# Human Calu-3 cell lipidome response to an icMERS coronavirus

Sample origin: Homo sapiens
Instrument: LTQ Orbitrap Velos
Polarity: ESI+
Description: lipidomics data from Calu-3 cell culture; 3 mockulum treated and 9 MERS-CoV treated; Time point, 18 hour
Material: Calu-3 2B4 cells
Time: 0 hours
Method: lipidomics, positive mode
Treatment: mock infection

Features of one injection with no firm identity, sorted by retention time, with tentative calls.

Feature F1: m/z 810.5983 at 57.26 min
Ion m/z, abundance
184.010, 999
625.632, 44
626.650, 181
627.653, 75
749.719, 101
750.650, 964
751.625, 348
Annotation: Tentative composition C46H85NO8P+.

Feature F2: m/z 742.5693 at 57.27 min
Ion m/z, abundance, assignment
146.982, 194, C2H5NaO4P+
184.073, 123, 
537.524, 352, C35H69O3+
559.506, 103, 
683.498, 999, C37H73NaO7P+ (loss of C3H9N)
742.571, 290, C40H82NNaO7P+ precursor
Annotation: Tentative composition C40H82NNaO7P+. Estimated probability 0.71.

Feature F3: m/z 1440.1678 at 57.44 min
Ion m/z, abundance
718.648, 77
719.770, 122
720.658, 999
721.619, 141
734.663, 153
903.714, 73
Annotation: Composition C80H165N2O14P2+; not identified further. Another ion of the same compound would help confirm this. Much of the strong signal is not assigned to this ion.

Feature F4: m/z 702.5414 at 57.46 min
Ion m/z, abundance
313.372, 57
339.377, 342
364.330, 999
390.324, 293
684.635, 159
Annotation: Composition C39H77NO7P+; not identified further. A better scan would help confirm this.

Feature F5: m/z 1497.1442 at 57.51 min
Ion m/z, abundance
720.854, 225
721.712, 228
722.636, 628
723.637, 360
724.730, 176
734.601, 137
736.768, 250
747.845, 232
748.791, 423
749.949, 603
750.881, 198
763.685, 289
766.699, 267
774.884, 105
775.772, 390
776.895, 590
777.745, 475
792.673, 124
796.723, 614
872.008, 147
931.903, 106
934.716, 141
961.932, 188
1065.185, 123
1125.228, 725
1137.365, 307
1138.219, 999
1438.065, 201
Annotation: Tentative composition C82H164NO17P2+. Much of the strong signal is not assigned to this ion.

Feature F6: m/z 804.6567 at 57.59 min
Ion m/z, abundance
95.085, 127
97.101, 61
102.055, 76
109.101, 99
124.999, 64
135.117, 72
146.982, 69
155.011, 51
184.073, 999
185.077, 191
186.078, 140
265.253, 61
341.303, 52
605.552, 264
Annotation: Fragments with one fitting formula: 135.117 C10H15+, 109.101 C8H13+, 102.055 C4H8NO2+, 97.101 C7H13+, 95.085 C7H11+.

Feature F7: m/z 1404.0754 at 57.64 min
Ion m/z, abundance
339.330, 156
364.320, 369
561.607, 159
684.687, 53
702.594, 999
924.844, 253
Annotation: Composition C78H153N2O14P2+; not identified further. Another ion of the same compound would help confirm this. Much of the strong signal is not assigned to this ion.

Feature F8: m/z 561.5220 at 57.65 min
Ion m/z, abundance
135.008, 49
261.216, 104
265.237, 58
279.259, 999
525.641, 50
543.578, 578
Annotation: Tentative composition C37H69O3+. A better scan would help confirm this. Much of the strong signal is not assigned to this ion.

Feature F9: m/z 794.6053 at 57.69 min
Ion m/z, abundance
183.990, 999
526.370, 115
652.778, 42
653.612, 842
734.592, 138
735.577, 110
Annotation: Tentative composition C46H85NO7P+. Much of the strong signal is not assigned to this ion.

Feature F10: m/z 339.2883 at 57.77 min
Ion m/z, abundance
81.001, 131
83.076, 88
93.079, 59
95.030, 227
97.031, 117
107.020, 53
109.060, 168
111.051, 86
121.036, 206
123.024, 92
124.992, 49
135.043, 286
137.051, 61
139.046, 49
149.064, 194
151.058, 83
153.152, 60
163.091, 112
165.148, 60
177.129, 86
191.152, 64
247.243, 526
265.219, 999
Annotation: Composition C21H39O3+; not identified further. A better scan would help confirm this.

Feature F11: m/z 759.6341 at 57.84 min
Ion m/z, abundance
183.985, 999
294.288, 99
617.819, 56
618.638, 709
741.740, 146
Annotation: Tentative composition C43H88N2O6P+. A better scan would help confirm this. Much of the strong signal is not assigned to this ion.

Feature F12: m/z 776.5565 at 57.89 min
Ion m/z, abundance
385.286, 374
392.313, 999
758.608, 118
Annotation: Tentative composition C45H79NO7P+. A better scan would help confirm this.

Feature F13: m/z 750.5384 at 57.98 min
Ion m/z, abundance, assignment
120.966, 178, 
145.998, 52, C2H6NNaO3P+
164.008, 480, C2H8NNaO4P+
184.073, 999, 
185.077, 394, 
186.078, 336, 
187.081, 48, 
305.284, 63, C21H37O+
412.259, 66, 
441.237, 142, C21H39NaO6P+
587.540, 193, C39H71O3+ (loss of C2H7NNaO4P)
609.521, 199, C39H70NaO3+ (loss of C2H8NO4P)
707.498, 809, C39H73NaO7P+ (loss of C2H5N)
750.540, 288, C41H78NNaO7P+ precursor
Annotation: Tentative composition C41H78NNaO7P+. A better scan would help confirm this. Estimated probability 0.85.

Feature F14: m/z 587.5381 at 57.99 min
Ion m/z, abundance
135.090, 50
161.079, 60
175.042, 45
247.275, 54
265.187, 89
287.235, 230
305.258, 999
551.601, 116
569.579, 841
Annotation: Tentative composition C39H71O3+. A better scan would help confirm this. Much of the strong signal is not assigned to this ion.

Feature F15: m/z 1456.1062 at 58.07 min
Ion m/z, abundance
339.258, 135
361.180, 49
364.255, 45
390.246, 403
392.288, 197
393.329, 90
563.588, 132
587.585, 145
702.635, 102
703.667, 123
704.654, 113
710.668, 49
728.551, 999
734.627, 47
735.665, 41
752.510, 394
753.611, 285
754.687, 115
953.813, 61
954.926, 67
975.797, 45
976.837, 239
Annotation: Tentative composition C82H157N2O14P2+. Another ion of the same compound would help confirm this. Much of the strong signal is not assigned to this ion.

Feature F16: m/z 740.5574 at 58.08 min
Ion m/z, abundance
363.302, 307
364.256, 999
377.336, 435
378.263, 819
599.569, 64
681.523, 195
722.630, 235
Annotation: Tentative composition C42H79NO7P+. A better scan would help confirm this.

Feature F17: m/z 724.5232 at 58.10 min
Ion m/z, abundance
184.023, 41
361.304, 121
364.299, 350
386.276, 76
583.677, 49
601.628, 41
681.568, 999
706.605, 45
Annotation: Composition C39H76NNaO7P+; not identified further. A better scan would help confirm this. Much of the strong signal is not assigned to this ion.

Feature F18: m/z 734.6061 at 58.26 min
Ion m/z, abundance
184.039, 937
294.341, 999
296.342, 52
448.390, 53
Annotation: Tentative composition C41H85NO7P+. A better scan would help confirm this.

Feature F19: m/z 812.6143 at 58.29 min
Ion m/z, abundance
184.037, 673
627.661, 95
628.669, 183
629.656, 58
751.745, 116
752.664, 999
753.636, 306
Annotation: Tentative composition C46H87NO8P+. Much of the strong signal is not assigned to this ion.
